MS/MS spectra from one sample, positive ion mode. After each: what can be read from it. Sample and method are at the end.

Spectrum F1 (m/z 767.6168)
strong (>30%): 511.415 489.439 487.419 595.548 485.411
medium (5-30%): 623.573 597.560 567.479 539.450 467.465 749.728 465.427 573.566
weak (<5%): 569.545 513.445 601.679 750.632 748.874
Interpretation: The ion is C47H84NaO6+. A better scan would help confirm this. Eluted at 1536 s.

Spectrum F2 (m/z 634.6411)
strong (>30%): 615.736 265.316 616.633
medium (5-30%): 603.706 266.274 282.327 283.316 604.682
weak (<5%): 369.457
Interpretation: Ion formula probably C42H82NO2+. The selected precursor is its M+2 isotope peak. Eluted at 1519 s.

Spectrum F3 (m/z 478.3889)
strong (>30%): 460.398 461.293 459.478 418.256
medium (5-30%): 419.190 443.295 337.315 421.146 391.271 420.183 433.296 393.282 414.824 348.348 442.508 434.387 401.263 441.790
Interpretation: Ion formula probably C29H52NO4+. A better scan would help confirm this. Some main peaks are unassigned, so the spectrum may be mixed. Eluted at 1517 s.

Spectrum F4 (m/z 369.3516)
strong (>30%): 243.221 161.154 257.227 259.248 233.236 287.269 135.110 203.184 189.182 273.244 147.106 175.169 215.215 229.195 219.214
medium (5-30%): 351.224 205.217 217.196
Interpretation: Ion formula probably C27H45+. A better scan would help confirm this. Some main peaks are unassigned, so the spectrum may be mixed. Eluted at 1523 s.

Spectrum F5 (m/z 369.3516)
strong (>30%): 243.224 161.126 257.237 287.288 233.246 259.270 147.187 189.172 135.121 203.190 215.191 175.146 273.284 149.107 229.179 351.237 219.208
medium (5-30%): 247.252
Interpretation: Ion formula probably C27H45+. A better scan would help confirm this. Some main peaks are unassigned, so the spectrum may be mixed. Eluted at 1551 s.

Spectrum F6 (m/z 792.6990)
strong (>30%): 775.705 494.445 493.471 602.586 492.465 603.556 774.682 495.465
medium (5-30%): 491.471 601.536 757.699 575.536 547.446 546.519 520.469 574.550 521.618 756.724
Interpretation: Ion formula probably C49H92NO6+. The selected precursor is its M+2 isotope peak. Eluted at 1569 s.

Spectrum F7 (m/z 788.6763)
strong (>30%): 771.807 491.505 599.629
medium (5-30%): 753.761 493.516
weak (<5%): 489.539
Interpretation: Ion formula probably C49H90NO6+. Eluted at 1532 s.

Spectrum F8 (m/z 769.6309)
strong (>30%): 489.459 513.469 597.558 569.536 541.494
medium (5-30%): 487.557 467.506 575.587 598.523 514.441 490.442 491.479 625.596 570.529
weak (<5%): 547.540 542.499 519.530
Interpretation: The ion is C47H86NaO6+. A better scan would help confirm this. Estimated probability 0.91. Eluted at 1565 s.
Peak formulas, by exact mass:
- 491.479: C31H64NaO2+
- 513.469: C35H61O2+
- 514.441: C34H58O3+•
- 541.494: C35H66NaO2+
- 597.558: C39H74NaO2+ (C8H12O4 lost)

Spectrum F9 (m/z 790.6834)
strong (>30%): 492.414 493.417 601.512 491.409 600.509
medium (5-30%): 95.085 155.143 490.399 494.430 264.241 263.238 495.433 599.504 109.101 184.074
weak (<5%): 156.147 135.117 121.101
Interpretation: Ion formula probably C49H90NO6+. The selected precursor is its M+2 isotope peak. Eluted at 1535 s.

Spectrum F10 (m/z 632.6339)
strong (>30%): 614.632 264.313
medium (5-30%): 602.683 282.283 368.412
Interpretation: Likely inorganic or metal-containing ion. Estimated probability 0.80. Eluted at 1520 s.

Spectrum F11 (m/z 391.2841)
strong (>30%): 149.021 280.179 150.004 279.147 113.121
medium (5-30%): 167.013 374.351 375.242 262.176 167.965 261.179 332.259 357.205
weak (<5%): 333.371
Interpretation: Ion formula probably C24H39O4+. Some main peaks are unassigned, so the spectrum may be mixed. Eluted at 1556 s.

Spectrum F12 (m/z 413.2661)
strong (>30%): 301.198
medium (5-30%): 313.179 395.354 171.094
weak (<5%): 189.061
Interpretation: Ion formula probably C24H38NaO4+. A better scan would help confirm this. Eluted at 1549 s.

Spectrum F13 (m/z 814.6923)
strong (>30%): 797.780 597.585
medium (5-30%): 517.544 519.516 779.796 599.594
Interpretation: The ion is C51H92NO6+. A better scan would help confirm this. Some main peaks are unassigned, so the spectrum may be mixed. Eluted at 1541 s.

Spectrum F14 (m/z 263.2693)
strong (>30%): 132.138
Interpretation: Ion formula probably C14H35N2O2+. Estimated probability 0.74. Eluted at 1549 s.
Peak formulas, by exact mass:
- 132.138: C7H18NO+ (C7H17NO lost)

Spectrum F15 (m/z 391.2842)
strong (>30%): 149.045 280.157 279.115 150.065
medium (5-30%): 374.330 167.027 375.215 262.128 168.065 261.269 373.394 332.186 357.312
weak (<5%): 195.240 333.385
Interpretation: Ion formula probably C24H39O4+. A better scan would help confirm this. Some main peaks are unassigned, so the spectrum may be mixed. Eluted at 1527 s.

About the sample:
Organism: Homo sapiens
Mass spectrometer: LTQ Velos ETD
Method: LC-MS/MS lipidomics positive mode
Clinical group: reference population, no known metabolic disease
Material: blood plasma
Study: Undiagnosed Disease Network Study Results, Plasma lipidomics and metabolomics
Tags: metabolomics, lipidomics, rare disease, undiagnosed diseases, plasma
